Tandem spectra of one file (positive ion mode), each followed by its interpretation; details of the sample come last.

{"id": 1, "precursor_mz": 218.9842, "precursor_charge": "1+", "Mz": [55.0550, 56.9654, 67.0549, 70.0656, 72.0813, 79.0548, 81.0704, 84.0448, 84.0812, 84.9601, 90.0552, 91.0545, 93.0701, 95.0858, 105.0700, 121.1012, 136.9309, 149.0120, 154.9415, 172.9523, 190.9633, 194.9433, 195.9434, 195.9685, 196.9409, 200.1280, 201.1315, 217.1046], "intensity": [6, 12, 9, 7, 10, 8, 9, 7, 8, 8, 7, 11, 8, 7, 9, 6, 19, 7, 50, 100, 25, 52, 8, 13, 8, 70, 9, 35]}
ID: Likely inorganic or metal-containing ion. A better scan would help confirm this. Estimated probability 0.78. Elutes at 6.9 min.

{"id": 2, "precursor_mz": 246.1334, "precursor_charge": "1+", "Mz": [56.9654, 67.0548, 79.0548, 81.0704, 84.0812, 84.9602, 91.0546, 93.0703, 95.0859, 98.0967, 105.0700, 107.0855, 113.0347, 119.0856, 121.1011, 133.1012, 142.0322, 156.1016, 158.9965, 173.0119, 177.0065, 182.9961, 189.0070, 201.0067, 219.0174, 228.1225, 230.1381, 246.1332], "intensity": [11, 16, 11, 18, 33, 16, 25, 19, 17, 17, 15, 11, 43, 13, 13, 14, 12, 14, 17, 11, 17, 10, 15, 21, 12, 38, 24, 100], "assignment": ["", "C5H7+", "C6H7+", "C6H9+", "C5H10N+", "", "C7H7+", "C7H9+", "C7H11+", "C6H12N+", "C8H9+", "C8H11+", "", "C9H11+", "C9H13+", "C10H13+", "", "C8H14NO2+ (C3H6O3 lost)", "", "", "", "", "", "", "", "C11H18NO4+ (H2O lost)", "", "C11H20NO5+ precursor"]}
ID: Ion formula probably C11H20NO5+. Another ion of the same compound would help confirm this. Estimated probability 0.85. Elutes at 6.9 min.

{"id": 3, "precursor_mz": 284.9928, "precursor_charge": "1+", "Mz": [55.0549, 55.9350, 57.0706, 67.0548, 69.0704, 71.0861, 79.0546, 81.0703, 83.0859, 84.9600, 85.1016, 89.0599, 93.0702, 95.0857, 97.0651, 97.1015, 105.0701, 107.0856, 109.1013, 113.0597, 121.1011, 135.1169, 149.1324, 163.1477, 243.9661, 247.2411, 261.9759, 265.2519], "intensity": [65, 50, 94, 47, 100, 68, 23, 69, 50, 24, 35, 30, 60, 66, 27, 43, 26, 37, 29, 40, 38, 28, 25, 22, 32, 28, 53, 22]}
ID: Likely iron adduct ion: FeC9H11NO6+. A better scan would help confirm this. Estimated probability 0.77. Elutes at 6.9 min.

{"id": 4, "precursor_mz": 295.2629, "precursor_charge": "1+", "Mz": [55.0549, 57.0706, 67.0548, 69.0705, 71.0860, 79.0548, 81.0703, 83.0860, 91.0546, 93.0702, 95.0858, 97.0651, 97.1015, 105.0700, 107.0857, 109.1012, 111.1168, 119.0858, 121.1011, 123.1168, 133.1012, 135.1167, 147.1165, 149.1324, 161.1322, 163.1482, 245.2260, 263.2362], "intensity": [65, 36, 69, 98, 21, 25, 100, 69, 24, 40, 95, 19, 52, 25, 33, 50, 20, 21, 34, 23, 26, 30, 23, 23, 17, 18, 59, 55], "assignment": ["C4H7+", "C4H9+", "C5H7+", "C5H9+", "C5H11+", "C6H7+", "C6H9+", "C6H11+", "C7H7+", "C7H9+", "C7H11+", "C6H9O+", "C7H13+", "C8H9+", "C8H11+", "C8H13+", "C8H15+", "C9H11+", "C9H13+", "C9H15+", "C10H13+", "C10H15+", "C11H15+", "C11H17+", "C12H17+", "C12H19+", "C18H29+ (CH6O2 lost)", "C18H31O+ (CH4O lost)"]}
ID: A weak lead: FA 18:1;O methyl ester, C19H36O3, [M+H-H2O]+. Estimated probability 0.66. Elutes at 6.9 min.

{"id": 5, "precursor_mz": 170.0812, "precursor_charge": "1+", "Mz": [55.0549, 67.0548, 69.0704, 70.0657, 72.0449, 79.0547, 81.0703, 83.0859, 84.0448, 84.9601, 88.9529, 89.0713, 89.9402, 92.0497, 93.0575, 95.0858, 98.0603, 107.9505, 124.0758, 126.0550, 126.0913, 128.9507, 130.9663, 146.9618, 148.9768, 152.0705, 168.1015, 170.0808], "intensity": [37, 31, 22, 38, 83, 23, 36, 27, 24, 40, 40, 68, 43, 29, 38, 29, 25, 42, 29, 25, 25, 61, 90, 22, 100, 40, 32, 61], "assignment": ["C4H7+", "C5H7+", "C5H9+", "C4H8N+", "C3H6NO+ (C5H6O2 lost)", "C6H7+ (C2H5NO3 lost)", "C6H9+ (C2H3NO3 lost)", "C6H11+ (C2HNO3 lost)", "C4H6NO+ (C4H6O2 lost)", "", "", "", "", "C6H6N+ (C2H6O3 lost)", "C6H7N+•", "C7H11+ (CHNO3 lost)", "C5H8NO+ (C3H4O2 lost)", "", "C7H10NO+ (CH2O2 lost)", "C6H8NO2+ (C2H4O lost)", "C7H12NO+ (CO2 lost)", "", "", "", "", "C8H10NO2+ (H2O lost)", "", "C8H12NO3+ precursor"]}
ID: C8H12NO3+; most likely C8H11NO3 as [M+H]+. No structure assigned. A better scan would help confirm this. Estimated probability 0.70. Elutes at 6.9 min.

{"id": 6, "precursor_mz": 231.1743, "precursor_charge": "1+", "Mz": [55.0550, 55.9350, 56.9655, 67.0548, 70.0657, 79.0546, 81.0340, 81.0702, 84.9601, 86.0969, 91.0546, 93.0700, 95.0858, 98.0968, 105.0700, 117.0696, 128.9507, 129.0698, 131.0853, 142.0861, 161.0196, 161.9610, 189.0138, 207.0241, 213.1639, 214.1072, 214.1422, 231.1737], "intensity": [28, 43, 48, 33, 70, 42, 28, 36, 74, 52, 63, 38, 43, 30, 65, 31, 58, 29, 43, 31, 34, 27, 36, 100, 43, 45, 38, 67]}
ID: Neutral losses: H2O to 213.1639. By mass alone: 131.0853 C10H11+, 129.0698 C10H9+, 117.0696 C9H9+, 105.0700 C8H9+, 95.0858 C7H11+, 93.0700 C7H9+, 91.0546 C7H7+, 81.0702 C6H9+, 81.0340 C5H5O+, 79.0546 C6H7+, 67.0548 C5H7+, 55.0550 C4H7+. Possible markers: 91.0546 (benzyl or tropylium). Formula: undetermined. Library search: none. Elutes at 6.9 min.

{"id": 7, "precursor_mz": 268.1037, "precursor_charge": "1+", "Mz": [55.0549, 56.9655, 57.0705, 67.0547, 69.0705, 71.0861, 79.0547, 81.0704, 83.0857, 84.9600, 85.1015, 91.0545, 93.0703, 95.0859, 97.1013, 105.0698, 107.0856, 109.1015, 121.1012, 136.0617, 157.1006, 172.9517, 219.0169, 220.9059, 244.8850, 245.0460, 251.2002, 268.1018], "intensity": [11, 4, 14, 13, 11, 7, 5, 17, 6, 5, 4, 5, 7, 17, 6, 4, 4, 7, 4, 100, 4, 4, 4, 4, 5, 4, 5, 8], "assignment": ["C4H7+", "", "C4H9+", "C5H7+", "C5H9+", "C5H11+", "C6H7+", "C6H9+", "C6H11+", "", "", "C7H7+", "C7H9+", "C7H11+", "C7H13+", "", "", "", "", "C5H6N5+", "", "", "", "", "", "", "", "C10H14N5O4+ precursor"]}
ID: [M+H]+ of C10H13N5O4; probably Adenosine, Nc1ncnc2c1ncn2C1OC(CO)C(O)C1O or a near isomer. Estimated probability 0.83. Elutes at 6.9 min.
Chance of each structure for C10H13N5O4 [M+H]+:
  Adenosine, Nc1ncnc2c1ncn2C1OC(CO)C(O)C1O (0.48)
  something else (0.52)

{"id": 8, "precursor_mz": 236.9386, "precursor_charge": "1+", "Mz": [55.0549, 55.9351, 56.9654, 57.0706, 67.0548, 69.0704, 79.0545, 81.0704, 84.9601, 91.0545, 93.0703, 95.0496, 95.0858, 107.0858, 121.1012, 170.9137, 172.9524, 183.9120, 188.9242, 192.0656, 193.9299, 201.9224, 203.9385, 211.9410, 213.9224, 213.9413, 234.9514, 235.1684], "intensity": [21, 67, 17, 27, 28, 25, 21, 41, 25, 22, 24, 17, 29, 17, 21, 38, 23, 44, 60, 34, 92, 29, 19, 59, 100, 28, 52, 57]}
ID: Likely inorganic or metal-containing ion. Estimated probability 0.80. Elutes at 6.9 min.

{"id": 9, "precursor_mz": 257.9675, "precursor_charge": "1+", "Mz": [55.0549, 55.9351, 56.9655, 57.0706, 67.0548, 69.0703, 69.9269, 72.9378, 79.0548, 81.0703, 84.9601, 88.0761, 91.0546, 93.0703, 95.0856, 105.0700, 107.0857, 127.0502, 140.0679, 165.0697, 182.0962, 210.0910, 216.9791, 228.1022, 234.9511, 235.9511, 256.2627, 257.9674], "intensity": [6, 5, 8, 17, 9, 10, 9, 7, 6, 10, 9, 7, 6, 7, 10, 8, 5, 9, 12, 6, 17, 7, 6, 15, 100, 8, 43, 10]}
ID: Likely inorganic or metal-containing ion. A better scan would help confirm this. Estimated probability 0.78. Elutes at 6.9 min.

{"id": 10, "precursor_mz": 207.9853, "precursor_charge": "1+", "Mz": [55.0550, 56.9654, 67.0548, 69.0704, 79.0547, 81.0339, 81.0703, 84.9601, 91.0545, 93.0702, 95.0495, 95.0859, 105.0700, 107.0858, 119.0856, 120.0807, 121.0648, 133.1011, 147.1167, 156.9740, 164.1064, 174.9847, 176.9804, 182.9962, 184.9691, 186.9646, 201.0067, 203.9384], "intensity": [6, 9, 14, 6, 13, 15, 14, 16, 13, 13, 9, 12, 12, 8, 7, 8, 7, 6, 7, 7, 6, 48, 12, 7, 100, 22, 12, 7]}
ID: Formula: undetermined. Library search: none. Elutes at 6.9 min.

{"id": 11, "precursor_mz": 228.1229, "precursor_charge": "1+", "Mz": [55.0549, 56.9654, 57.0342, 57.0706, 60.0450, 67.0548, 69.0703, 79.0547, 81.0704, 84.0812, 84.9600, 91.0545, 93.0701, 95.0858, 105.0703, 109.1013, 113.9637, 154.9414, 172.9521, 182.0964, 189.0058, 201.0065, 203.9380, 205.0282, 207.0239, 210.1110, 219.0175, 228.1225], "intensity": [28, 45, 20, 23, 21, 42, 35, 20, 42, 21, 39, 28, 20, 31, 20, 31, 42, 23, 37, 31, 20, 37, 21, 20, 34, 22, 36, 100], "assignment": ["C4H7+", "", "C3H5O+", "C4H9+", "C2H6NO+", "C5H7+", "C5H9+", "C6H7+", "C6H9+", "C5H10N+", "", "C7H7+", "C7H9+", "C7H11+", "C8H9+", "C8H13+", "", "", "", "", "", "", "", "", "", "", "", "C11H18NO4+ precursor"]}
ID: Ion formula probably C11H18NO4+. Estimated probability 0.90. Elutes at 6.9 min.

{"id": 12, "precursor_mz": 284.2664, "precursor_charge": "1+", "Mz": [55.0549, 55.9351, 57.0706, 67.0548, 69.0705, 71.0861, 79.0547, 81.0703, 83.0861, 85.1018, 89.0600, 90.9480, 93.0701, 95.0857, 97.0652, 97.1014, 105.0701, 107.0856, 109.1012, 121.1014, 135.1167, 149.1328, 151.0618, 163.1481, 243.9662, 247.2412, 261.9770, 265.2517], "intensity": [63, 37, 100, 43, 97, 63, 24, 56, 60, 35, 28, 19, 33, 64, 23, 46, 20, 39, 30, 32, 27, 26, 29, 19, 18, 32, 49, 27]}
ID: A weak lead: FA 18:1, C18H34O2, [M+H]+. What was isolated is the M+1 isotope of that ion. Estimated probability 0.68. Elutes at 7.0 min.

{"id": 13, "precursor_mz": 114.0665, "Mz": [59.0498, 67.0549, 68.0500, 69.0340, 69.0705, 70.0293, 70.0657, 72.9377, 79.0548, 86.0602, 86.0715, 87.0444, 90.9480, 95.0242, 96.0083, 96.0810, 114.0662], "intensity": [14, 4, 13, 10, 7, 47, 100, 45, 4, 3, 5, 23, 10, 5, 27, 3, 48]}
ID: Ion formula probably C4H8N3O+. Elutes at 7.0 min.

{"id": 14, "precursor_mz": 232.1178, "precursor_charge": "1+", "Mz": [55.0549, 55.9351, 56.9654, 67.0548, 69.0705, 70.0366, 70.0657, 71.0497, 79.0546, 81.0705, 84.0813, 84.9601, 86.0969, 91.0546, 93.0702, 95.0857, 105.0701, 107.0857, 117.0702, 128.9507, 131.0859, 142.0862, 161.9607, 213.1637, 214.1073, 216.1218, 230.1381, 232.1170], "intensity": [18, 25, 22, 24, 17, 17, 41, 18, 23, 28, 23, 60, 30, 39, 27, 20, 31, 18, 21, 26, 22, 18, 21, 18, 29, 26, 40, 100], "assignment": ["C4H7+", "", "", "C5H7+", "C5H9+", "", "C4H8N+", "C4H7O+", "C6H7+", "C6H9+", "C5H10N+", "", "C5H12N+", "C7H7+", "C7H9+", "C7H11+", "C8H9+", "C8H11+", "C9H9+", "", "", "C7H12NO2+ (C3H6O3 lost)", "", "", "C10H16NO4+ (H2O lost)", "", "", "C10H18NO5+ precursor"]}
ID: Ion formula probably C10H18NO5+. Another ion of the same compound would help confirm this. Estimated probability 0.89. Elutes at 7.0 min.

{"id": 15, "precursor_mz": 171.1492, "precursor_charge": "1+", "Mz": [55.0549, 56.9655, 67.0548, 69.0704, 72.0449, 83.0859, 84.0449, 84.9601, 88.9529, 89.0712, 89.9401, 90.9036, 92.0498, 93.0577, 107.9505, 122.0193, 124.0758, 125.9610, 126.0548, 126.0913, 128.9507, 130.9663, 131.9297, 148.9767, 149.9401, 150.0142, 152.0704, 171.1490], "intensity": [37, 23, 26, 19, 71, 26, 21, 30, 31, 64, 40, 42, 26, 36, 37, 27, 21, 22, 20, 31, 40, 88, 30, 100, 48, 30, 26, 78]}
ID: Ion formula probably C9H19N2O+. A better scan would help confirm this. Elutes at 7.0 min.

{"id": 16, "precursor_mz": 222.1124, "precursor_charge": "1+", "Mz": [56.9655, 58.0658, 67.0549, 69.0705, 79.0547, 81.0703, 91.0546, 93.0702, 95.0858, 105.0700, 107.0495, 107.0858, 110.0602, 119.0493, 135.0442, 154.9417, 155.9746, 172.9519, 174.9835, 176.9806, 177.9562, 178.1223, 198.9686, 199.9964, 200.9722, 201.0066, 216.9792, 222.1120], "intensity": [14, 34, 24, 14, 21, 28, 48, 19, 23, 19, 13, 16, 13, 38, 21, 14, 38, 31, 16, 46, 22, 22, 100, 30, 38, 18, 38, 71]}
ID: Ion formula probably C12H16NO3+. The call may need more than this one scan. Elutes at 7.0 min.

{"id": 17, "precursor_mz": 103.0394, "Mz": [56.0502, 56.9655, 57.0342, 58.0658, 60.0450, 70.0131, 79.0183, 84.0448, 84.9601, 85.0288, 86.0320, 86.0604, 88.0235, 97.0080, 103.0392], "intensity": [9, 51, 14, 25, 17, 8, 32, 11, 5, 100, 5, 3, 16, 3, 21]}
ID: C4H7O3+; most likely C4H6O3 as [M+H]+. No structure assigned. Elutes at 7.1 min.

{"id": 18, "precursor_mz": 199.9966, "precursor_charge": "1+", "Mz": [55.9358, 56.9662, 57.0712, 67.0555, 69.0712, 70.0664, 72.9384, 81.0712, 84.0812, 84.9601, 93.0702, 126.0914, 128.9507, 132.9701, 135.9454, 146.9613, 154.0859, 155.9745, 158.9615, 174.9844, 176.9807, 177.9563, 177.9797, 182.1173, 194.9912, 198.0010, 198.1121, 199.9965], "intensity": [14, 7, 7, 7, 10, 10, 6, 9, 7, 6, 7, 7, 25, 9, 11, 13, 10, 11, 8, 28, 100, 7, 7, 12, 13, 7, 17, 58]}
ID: Likely iron adduct ion: FeC2H9N4O2Na+. Estimated probability 0.93. Elutes at 7.1 min.

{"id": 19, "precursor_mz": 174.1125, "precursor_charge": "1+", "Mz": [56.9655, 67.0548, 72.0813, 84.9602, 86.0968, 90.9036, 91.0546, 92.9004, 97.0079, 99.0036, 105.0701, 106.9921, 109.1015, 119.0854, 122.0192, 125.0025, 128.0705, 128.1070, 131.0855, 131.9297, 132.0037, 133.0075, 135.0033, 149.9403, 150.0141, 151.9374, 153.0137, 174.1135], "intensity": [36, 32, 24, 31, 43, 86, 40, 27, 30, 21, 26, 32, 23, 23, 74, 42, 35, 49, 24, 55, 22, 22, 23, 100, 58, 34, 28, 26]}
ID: Ion formula probably C8H16NO3+. The call may need more than this one scan. Some main peaks are unassigned, so the spectrum may be mixed. Elutes at 7.1 min.

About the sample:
Species: Mus musculus
MS platform: Q Exactive Plus
Study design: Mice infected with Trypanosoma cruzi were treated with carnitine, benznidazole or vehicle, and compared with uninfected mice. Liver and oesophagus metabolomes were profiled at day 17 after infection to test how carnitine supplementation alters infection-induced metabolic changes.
Health: acute Chagas disease
Strain: C3H/HeJ
Method: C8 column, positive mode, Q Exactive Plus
Time: 17 days after infection
Treatment: infected, benznidazole
Material: liver
Project: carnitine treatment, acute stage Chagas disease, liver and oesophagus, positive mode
